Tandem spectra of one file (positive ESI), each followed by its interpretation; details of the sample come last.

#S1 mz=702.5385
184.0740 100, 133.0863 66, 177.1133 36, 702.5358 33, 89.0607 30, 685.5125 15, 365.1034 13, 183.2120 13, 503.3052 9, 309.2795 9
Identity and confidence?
Mass differences fit NH3 to 685.5125. Low-mass fragments fit 89.0607 C4H9O2+. Possible markers: 89.0607 (polyethylene glycol unit). Eluted at 7.9 min.

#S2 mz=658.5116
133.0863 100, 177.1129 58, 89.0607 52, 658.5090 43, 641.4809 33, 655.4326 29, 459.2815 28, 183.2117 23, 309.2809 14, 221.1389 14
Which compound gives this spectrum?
[M+NH4]+ of C33H68O11; a weak lead is C13-Alcohol-10-ethoxylate, CCCCCCCCCCCCCOCCOCCOCCOCCOCCOCCOCCOCCOCCOCCO or something close to it. Eluted at 8.0 min.
Ranked candidates for C33H68O11 [M+NH4]+: 0.40 C13-Alcohol-10-ethoxylate, CCCCCCCCCCCCCOCCOCCOCCOCCOCCOCCOCCOCCOCCOCCO; 0.07 CC(C)CCCCCCCCCCOCCOCCOCCOCCOCCOCCOCCOCCOCCOCCO; 0.53 none of these
Annotated peaks: 89.0607 C4H9O2+; 133.0863 C6H13O3+; 177.1129 C8H17O4+; 183.2117 C13H27+; 221.1389 C10H21O5+; 309.2809 C20H37O2+; 459.2815 C20H43O11+ (loss of C13H29N); 658.5090 C33H72NO11+ (precursor)

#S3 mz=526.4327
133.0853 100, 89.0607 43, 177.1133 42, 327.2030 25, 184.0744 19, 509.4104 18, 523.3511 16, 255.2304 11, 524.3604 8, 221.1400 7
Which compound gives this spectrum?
The ion is C27H60NO8+. This scan alone may not settle the call. Eluted at 8.0 min.

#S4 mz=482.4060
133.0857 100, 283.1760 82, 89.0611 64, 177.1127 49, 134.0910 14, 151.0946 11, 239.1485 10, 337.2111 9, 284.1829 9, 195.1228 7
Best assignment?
C25H56NO7+; most likely C25H52O7 as [M+NH4]+. No structure assigned. Eluted at 8.2 min.
Ranked candidates for C25H52O7 [M+NH4]+: 0.24 CCCCCCCCCCCCCOCCOCCOCCOCCOCCOCCO; 0.08 CCCCCCCCCCCC(C)OCCOCCOCCOCCOCCOCCO (in silico); 0.68 none of these
Annotated peaks: 195.1228 C8H19O5+; 283.1760 C12H27O7+ (loss of C13H29N)

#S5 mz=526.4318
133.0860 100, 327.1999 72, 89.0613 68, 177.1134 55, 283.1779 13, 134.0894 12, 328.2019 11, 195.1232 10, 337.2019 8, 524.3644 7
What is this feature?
The ion is C27H60NO8+. This scan alone may not settle the call. Eluted at 8.2 min.

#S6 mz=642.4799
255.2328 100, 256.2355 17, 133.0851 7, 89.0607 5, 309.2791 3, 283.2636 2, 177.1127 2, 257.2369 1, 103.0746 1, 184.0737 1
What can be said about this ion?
[M+NH4]+ of C32H64O11; a weak lead is CCCCCCCCCCCCCC(=O)OCCOCCOCCOCCOCCOCCOCCOCCOCCO or something close to it. Eluted at 8.2 min.
Ranked candidates for C32H64O11 [M+NH4]+: 0.68 CCCCCCCCCCCCCC(=O)OCCOCCOCCOCCOCCOCCOCCOCCOCCO; 0.32 none of these
Annotated peaks: 89.0607 C4H9O2+; 255.2328 C16H31O2+

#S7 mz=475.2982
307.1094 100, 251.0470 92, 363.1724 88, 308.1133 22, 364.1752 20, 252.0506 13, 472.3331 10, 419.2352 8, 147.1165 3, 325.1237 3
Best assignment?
C28H44O4P+; most likely C28H43O4P as [M+H]+. No structure assigned. Eluted at 8.3 min.
Ranked candidates for C28H43O4P [M+H]+: 0.30 bis(2,4-ditert-butylphenyl) hydrogen phosphate, CC(C)(C)c1ccc(OP(=O)(O)Oc2ccc(C(C)(C)C)cc2C(C)(C)C)c(C(C)(C)C)c1; 0.07 bis(2,6-ditert-butylphenyl) hydrogen phosphate, CC(C)(C)c1cccc(C(C)(C)C)c1OP(=O)(O)Oc1c(C(C)(C)C)cccc1C(C)(C)C; 0.04 CC(C)(C)CC(C)(C)c1ccc(OP(=O)(O)Oc2ccc(C(C)(C)CC(C)(C)C)cc2)cc1; 0.03 bis(3,5-ditert-butylphenyl) hydrogen phosphate, CC(C)(C)c1cc(OP(=O)(O)Oc2cc(C(C)(C)C)cc(C(C)(C)C)c2)cc(C(C)(C)C)c1; 0.56 none of these
Annotated peaks: 251.0470 C12H12O4P+; 307.1094 C16H20O4P+ (loss of C12H24); 363.1724 C20H28O4P+ (loss of C8H16); 419.2352 C24H36O4P+ (loss of C4H8)

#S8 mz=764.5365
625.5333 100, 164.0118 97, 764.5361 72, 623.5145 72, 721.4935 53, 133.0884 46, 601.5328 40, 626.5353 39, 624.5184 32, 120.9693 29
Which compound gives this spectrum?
Not annotated. Eluted at 9.6 min.

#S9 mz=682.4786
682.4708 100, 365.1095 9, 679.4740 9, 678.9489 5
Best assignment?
Ion formula probably C42H67NO4P+. The selected precursor is its M+2 isotope peak. Eluted at 11.6 min.

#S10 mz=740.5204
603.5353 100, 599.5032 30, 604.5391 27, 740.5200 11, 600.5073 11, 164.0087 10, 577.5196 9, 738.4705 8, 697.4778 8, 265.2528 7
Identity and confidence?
The ion is C41H75NO8P+. This scan alone may not settle the call. Eluted at 13.1 min.
Annotated peaks: 265.2528 C18H33O+; 577.5196 C37H69O4+ (loss of C4H6NO4P); 599.5032 C39H67O4+ (loss of C2H8NO4P); 603.5353 C39H71O4+ (loss of C2H4NO4P); 740.5200 C41H75NO8P+ (precursor)

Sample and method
Source given for the study: food metagenome
Acquired on: maXis
Material: food
Method: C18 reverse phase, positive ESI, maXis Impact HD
Extract: ethanol-water
Data set: GFOP - Food - Plate1-26;28
